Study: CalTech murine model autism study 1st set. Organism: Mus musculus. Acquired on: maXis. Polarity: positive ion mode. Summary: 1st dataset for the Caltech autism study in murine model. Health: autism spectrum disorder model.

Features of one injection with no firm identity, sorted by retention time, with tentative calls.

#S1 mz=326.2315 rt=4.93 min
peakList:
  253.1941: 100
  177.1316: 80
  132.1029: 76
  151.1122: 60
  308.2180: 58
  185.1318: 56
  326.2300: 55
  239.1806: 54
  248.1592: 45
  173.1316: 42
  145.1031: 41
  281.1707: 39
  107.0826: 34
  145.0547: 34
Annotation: Ion formula probably C18H32NO4+. Some main peaks are unassigned, so the spectrum may be mixed.

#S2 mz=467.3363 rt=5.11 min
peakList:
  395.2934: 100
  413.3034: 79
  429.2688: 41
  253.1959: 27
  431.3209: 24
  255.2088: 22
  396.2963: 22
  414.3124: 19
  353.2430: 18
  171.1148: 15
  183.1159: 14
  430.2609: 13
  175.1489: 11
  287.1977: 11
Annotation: Composition C27H47O6+; not identified further.

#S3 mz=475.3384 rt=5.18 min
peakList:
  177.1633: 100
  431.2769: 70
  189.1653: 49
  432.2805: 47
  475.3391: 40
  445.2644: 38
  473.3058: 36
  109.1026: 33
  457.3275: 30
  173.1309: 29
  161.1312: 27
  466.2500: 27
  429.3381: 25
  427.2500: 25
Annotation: Ion formula probably C29H47O5+. A better scan would help confirm this. Some main peaks are unassigned, so the spectrum may be mixed.

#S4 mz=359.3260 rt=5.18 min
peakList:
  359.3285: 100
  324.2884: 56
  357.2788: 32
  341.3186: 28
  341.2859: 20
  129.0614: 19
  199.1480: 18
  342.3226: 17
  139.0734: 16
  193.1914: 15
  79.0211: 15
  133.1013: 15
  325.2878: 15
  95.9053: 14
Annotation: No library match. No confident formula. Losses from the precursor: H2O + NH3 to 324.2884. Low-mass fragments fit 133.1013 C10H13+.

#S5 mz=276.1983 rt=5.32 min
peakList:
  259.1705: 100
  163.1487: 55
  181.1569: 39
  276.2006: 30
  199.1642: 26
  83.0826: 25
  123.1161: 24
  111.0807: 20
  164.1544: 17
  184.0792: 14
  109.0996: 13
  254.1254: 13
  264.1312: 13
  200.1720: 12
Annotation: Ion formula probably C14H30NO2S+.

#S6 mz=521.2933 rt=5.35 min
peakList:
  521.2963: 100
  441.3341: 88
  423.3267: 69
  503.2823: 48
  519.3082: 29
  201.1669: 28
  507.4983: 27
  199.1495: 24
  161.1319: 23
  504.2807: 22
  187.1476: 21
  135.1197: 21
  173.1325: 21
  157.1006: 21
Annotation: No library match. No confident formula. Losses from the precursor: H2O to 503.2823. Low-mass fragments fit 173.1325 C13H17+, 161.1319 C12H17+, 157.1006 C12H13+.

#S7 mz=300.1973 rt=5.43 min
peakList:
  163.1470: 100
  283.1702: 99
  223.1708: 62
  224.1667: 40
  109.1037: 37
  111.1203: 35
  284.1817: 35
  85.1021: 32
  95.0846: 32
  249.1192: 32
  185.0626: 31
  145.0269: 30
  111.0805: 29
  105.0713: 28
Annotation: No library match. No confident formula. Losses from the precursor: NH3 to 283.1702. Low-mass fragments fit 163.1470 C12H19+, 111.0805 C7H11O+, 95.0846 C7H11+.

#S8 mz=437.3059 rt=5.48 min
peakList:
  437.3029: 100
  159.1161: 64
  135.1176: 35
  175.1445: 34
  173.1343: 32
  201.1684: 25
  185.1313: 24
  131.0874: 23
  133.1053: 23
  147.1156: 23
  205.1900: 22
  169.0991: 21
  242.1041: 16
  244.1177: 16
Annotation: Ion formula probably C29H41O3+. Another ion of the same compound would help confirm this. Some main peaks are unassigned, so the spectrum may be mixed.

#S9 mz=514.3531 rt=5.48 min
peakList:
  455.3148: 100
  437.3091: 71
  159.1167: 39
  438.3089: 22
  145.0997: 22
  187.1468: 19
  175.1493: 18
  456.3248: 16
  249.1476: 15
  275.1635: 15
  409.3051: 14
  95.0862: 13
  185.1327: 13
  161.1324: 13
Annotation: Ion formula probably C31H48NO5+.

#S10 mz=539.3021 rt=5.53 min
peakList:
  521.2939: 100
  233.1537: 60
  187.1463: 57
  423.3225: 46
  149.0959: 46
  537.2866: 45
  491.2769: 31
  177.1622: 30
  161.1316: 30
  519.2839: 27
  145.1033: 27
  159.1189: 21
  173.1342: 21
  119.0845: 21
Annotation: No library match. No confident formula. Low-mass fragments fit 161.1316 C12H17+, 149.0959 C10H13O+, 119.0845 C9H11+.

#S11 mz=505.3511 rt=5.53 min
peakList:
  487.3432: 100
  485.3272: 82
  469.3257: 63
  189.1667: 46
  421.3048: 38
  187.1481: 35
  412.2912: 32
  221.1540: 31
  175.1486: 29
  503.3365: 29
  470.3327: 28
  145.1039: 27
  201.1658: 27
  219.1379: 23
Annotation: Composition C30H49O6+; not identified further.

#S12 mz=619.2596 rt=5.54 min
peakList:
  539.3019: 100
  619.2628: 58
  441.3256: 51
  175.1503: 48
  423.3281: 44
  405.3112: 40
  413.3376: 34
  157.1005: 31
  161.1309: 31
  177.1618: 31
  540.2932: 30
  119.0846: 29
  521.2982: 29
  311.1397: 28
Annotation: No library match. No confident formula. Losses from the precursor: SO3 to 539.3019. Low-mass fragments fit 157.1005 C12H13+, 119.0846 C9H11+.

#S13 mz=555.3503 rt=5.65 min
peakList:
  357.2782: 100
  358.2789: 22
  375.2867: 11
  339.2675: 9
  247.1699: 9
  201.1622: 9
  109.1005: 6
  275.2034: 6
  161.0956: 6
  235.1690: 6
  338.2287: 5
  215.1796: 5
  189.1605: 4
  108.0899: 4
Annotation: Likely formula C30H50O9 ([M+H]+, ion C30H51O9+). Class: Steroids and steroid derivatives. Confidence 0.82.
Ranked candidates for C30H50O9 [M+H]+: CC(CCC(=O)O)C1CCC2C3CCC4CC(OC5OC(CO)C(O)C(O)C5O)CCC4(C)C3CC(O)C12C: 11% | not listed: 89%
Fragment ions: 109.1005 C8H13+ | 161.0956 C11H13O+ | 201.1622 C15H21+ | 215.1796 C16H23+ | 235.1690 C15H23O2+ | 357.2782 C24H37O2+ (C6H14O7 lost) | 375.2867 C24H39O3+ (C6H12O6 lost)

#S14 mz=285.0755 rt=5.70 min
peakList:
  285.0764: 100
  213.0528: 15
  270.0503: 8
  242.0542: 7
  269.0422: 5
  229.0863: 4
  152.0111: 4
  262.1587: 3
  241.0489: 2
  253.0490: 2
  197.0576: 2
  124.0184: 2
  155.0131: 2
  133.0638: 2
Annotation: Composition C16H13O5+; not identified further.

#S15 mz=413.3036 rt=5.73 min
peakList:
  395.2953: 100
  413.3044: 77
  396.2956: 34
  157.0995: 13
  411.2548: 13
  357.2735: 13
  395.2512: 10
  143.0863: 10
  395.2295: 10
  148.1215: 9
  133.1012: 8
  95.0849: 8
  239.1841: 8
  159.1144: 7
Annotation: Likely formula C27H40O3 ([M+H]+, ion C27H41O3+).
